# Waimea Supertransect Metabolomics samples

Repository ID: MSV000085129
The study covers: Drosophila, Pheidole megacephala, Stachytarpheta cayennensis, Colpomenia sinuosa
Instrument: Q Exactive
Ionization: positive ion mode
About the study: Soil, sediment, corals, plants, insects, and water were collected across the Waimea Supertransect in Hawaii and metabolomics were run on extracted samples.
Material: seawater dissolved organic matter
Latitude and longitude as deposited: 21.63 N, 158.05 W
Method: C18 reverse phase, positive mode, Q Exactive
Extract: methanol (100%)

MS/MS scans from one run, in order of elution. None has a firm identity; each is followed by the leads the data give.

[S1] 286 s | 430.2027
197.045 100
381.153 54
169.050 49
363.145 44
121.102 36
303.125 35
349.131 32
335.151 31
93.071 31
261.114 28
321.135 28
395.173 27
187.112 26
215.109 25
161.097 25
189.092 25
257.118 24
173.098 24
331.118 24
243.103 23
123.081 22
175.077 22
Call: Likely calcium adduct ion: CaC15H38N2O7S+. Estimated probability 0.54.

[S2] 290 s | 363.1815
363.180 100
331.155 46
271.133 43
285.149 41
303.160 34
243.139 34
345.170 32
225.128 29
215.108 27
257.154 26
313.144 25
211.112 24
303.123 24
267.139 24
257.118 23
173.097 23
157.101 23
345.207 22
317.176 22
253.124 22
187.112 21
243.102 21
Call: C20H27O6+; most likely C20H26O6 as [M+H]+. No structure assigned. Estimated probability 0.88.
Peak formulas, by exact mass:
- 363.180 precursor
- 345.170 C20H25O5+
- 331.155 C19H23O5+
- 317.176 C19H25O4+
- 313.144 C19H21O4+
- 303.160 C18H23O4+
- 303.123 C17H19O5+
- 285.149 C18H21O3+
- 271.133 C17H19O3+
- 267.139 C18H19O2+
- 257.154 C17H21O2+
- 257.118 C16H17O3+
- 253.124 C17H17O2+
- 243.139 C16H19O2+
- 243.102 C15H15O3+
- 225.128 C16H17O+
- 215.108 C14H15O2+
- 211.112 C15H15O+
- 187.112 C13H15O+
- 173.097 C12H13O+

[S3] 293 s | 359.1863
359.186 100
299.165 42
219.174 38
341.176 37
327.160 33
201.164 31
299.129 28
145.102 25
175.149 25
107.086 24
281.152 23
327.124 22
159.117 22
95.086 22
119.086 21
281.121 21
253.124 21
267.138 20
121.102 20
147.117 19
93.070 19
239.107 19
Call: Composition C21H27O5+; not identified further. A better scan would help confirm this. Estimated probability 0.97.
Peak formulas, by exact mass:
- 359.186 precursor
- 341.176 C21H25O4+
- 327.160 C20H23O4+
- 299.165 C19H23O3+
- 299.129 C18H19O4+
- 267.138 C18H19O2+
- 253.124 C17H17O2+
- 239.107 C16H15O2+
- 219.174 C15H23O+
- 201.164 C15H21+
- 175.149 C13H19+
- 159.117 C12H15+
- 147.117 C11H15+
- 145.102 C11H13+
- 121.102 C9H13+
- 119.086 C9H11+
- 107.086 C8H11+
- 95.086 C7H11+
- 93.070 C7H9+

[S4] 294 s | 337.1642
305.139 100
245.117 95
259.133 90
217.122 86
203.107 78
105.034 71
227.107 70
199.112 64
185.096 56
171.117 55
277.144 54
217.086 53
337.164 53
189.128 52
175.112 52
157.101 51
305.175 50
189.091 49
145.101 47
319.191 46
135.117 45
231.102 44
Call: C18H25O6+; most likely C18H24O6 as [M+H]+. No structure assigned. Estimated probability 0.83.
Peak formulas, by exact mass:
- 337.164 precursor
- 305.139 C17H21O5+
- 277.144 C16H21O4+
- 259.133 C16H19O3+
- 245.117 C15H17O3+
- 231.102 C14H15O3+
- 227.107 C15H15O2+
- 217.122 C14H17O2+
- 217.086 C13H13O3+
- 203.107 C13H15O2+
- 199.112 C14H15O+
- 189.128 C13H17O+
- 189.091 C12H13O2+
- 185.096 C13H13O+
- 175.112 C12H15O+
- 171.117 C13H15+
- 157.101 C12H13+
- 145.101 C11H13+
- 135.117 C10H15+
- 105.034 C7H5O+

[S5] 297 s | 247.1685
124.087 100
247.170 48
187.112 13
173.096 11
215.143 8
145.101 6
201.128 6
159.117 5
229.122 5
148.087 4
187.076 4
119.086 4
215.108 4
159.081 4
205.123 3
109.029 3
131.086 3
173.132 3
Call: Composition C16H23O2+; not identified further.

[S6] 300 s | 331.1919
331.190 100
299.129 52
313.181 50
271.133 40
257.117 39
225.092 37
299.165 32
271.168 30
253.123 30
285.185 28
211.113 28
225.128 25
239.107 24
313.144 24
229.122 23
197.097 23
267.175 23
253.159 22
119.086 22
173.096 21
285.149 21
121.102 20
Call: Composition C20H27O4+; not identified further. Estimated probability 0.99.
Peak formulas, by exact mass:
- 331.190 precursor
- 313.181 C20H25O3+
- 299.165 C19H23O3+
- 285.185 C19H25O2+
- 285.149 C18H21O3+
- 271.133 C17H19O3+
- 267.175 C19H23O+
- 257.117 C16H17O3+
- 253.159 C18H21O+
- 253.123 C17H17O2+
- 229.122 C15H17O2+
- 225.128 C16H17O+
- 211.113 C15H15O+
- 197.097 C14H13O+
- 173.096 C12H13O+
- 121.102 C9H13+
- 119.086 C9H11+

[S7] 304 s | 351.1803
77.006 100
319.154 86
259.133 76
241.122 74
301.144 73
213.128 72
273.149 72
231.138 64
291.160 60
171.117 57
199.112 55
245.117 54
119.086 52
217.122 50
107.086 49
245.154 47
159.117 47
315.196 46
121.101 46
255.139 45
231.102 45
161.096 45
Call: C19H27O6+; most likely C19H26O6 as [M+H]+. No structure assigned. Estimated probability 0.86.
Peak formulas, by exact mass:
- 319.154 C18H23O5+
- 301.144 C18H21O4+
- 291.160 C17H23O4+
- 273.149 C17H21O3+
- 259.133 C16H19O3+
- 255.139 C17H19O2+
- 245.154 C16H21O2+
- 245.117 C15H17O3+
- 231.138 C15H19O2+
- 231.102 C14H15O3+
- 217.122 C14H17O2+
- 213.128 C15H17O+
- 199.112 C14H15O+
- 171.117 C13H15+
- 161.096 C11H13O+
- 159.117 C12H15+
- 121.101 C9H13+
- 119.086 C9H11+
- 107.086 C8H11+

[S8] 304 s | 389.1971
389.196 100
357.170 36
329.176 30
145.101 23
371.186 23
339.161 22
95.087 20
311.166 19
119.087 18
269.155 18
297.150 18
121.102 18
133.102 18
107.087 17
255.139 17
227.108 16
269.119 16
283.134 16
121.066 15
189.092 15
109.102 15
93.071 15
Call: Ion formula probably C22H29O6+. Estimated probability 0.81.
Peak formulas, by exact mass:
- 389.196 precursor
- 371.186 C22H27O5+
- 357.170 C21H25O5+
- 339.161 C21H23O4+
- 329.176 C20H25O4+
- 311.166 C20H23O3+
- 297.150 C19H21O3+
- 283.134 C18H19O3+
- 269.155 C18H21O2+
- 269.119 C17H17O3+
- 255.139 C17H19O2+
- 227.108 C15H15O2+
- 189.092 C12H13O2+
- 145.101 C11H13+
- 133.102 C10H13+
- 121.102 C9H13+
- 121.066 C8H9O+
- 119.087 C9H11+
- 109.102 C8H13+
- 107.087 C8H11+
- 95.087 C7H11+
- 93.071 C7H9+

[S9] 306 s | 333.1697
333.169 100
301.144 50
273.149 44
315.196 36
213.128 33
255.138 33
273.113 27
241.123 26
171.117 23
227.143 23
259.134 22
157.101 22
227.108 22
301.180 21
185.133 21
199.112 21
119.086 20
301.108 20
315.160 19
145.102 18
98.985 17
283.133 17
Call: Mass differences fit H2O to 315.160, CH4O to 301.144, C2H4O2 to 273.149, C6H10O5 to 171.117. By mass alone: 171.117 C13H15+, 157.101 C12H13+, 145.102 C11H13+, 119.086 C9H11+.

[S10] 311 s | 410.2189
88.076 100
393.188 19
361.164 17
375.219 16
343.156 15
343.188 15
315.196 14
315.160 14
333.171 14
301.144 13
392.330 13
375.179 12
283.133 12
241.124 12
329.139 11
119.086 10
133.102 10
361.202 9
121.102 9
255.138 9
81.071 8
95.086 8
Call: Composition C21H32NO7+; not identified further. A better scan would help confirm this. Estimated probability 0.91.
Peak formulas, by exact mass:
- 343.156 C20H23O5+
- 333.171 C19H25O5+
- 329.139 C19H21O5+
- 315.196 C20H27O3+
- 315.160 C19H23O4+
- 301.144 C18H21O4+
- 133.102 C10H13+
- 121.102 C9H13+
- 119.086 C9H11+
- 95.086 C7H11+
- 81.071 C6H9+

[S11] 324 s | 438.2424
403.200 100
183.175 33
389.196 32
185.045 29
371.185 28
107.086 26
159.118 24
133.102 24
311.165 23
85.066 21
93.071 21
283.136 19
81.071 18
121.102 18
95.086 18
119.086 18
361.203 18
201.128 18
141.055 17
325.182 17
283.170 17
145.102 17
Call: By mass alone: 159.118 C12H15+, 145.102 C11H13+, 141.055 C7H9O3+, 133.102 C10H13+, 121.102 C9H13+, 119.086 C9H11+, 107.086 C8H11+, 95.086 C7H11+, 93.071 C7H9+, 85.066 C5H9O+, 81.071 C6H9+.

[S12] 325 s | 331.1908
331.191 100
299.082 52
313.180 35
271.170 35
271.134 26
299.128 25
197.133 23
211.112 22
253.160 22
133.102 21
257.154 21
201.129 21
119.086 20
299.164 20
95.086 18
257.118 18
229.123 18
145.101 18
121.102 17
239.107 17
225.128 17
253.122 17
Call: Composition C20H27O4+; not identified further. Estimated probability 1.00.
Peak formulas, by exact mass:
- 331.191 precursor
- 313.180 C20H25O3+
- 299.164 C19H23O3+
- 271.170 C18H23O2+
- 271.134 C17H19O3+
- 257.154 C17H21O2+
- 257.118 C16H17O3+
- 253.160 C18H21O+
- 253.122 C17H17O2+
- 229.123 C15H17O2+
- 225.128 C16H17O+
- 211.112 C15H15O+
- 201.129 C14H17O+
- 197.133 C15H17+
- 145.101 C11H13+
- 133.102 C10H13+
- 121.102 C9H13+
- 119.086 C9H11+
- 95.086 C7H11+

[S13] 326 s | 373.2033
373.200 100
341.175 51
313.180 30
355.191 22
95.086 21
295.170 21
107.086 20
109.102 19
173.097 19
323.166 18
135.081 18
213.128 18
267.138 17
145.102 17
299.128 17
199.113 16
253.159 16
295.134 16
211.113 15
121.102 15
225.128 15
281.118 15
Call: By mass alone: 145.102 C11H13+, 121.102 C9H13+, 109.102 C8H13+, 107.086 C8H11+, 95.086 C7H11+.

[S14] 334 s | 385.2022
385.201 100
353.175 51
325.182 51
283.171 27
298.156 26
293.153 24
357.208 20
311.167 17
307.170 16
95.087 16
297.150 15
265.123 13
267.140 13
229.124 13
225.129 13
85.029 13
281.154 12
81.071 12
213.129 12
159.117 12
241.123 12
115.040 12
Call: Ion formula probably C23H29O5+. A better scan would help confirm this. Estimated probability 0.75.
Peak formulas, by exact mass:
- 385.201 precursor
- 357.208 C22H29O4+
- 353.175 C22H25O4+
- 325.182 C21H25O3+
- 311.167 C20H23O3+
- 307.170 C21H23O2+
- 298.156 C19H22O3+•
- 297.150 C19H21O3+
- 283.171 C19H23O2+
- 281.154 C19H21O2+
- 267.140 C18H19O2+
- 265.123 C18H17O2+
- 241.123 C16H17O2+
- 229.124 C15H17O2+
- 225.129 C16H17O+
- 159.117 C12H15+
- 115.040 C5H7O3+
- 95.087 C7H11+
- 85.029 C4H5O2+
- 81.071 C6H9+

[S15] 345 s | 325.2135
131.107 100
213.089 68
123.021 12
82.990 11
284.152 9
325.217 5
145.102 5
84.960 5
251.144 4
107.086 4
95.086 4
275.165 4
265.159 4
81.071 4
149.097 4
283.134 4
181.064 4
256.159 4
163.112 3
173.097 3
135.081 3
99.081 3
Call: Ion formula probably C15H34O5P+. Estimated probability 0.78.
Peak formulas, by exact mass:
- 325.217 precursor
- 213.089 C7H18O5P+
- 145.102 C11H13+
- 131.107 C7H15O2+
- 123.021 C3H8O3P+
- 107.086 C8H11+
- 95.086 C7H11+
- 82.990 H4O3P+
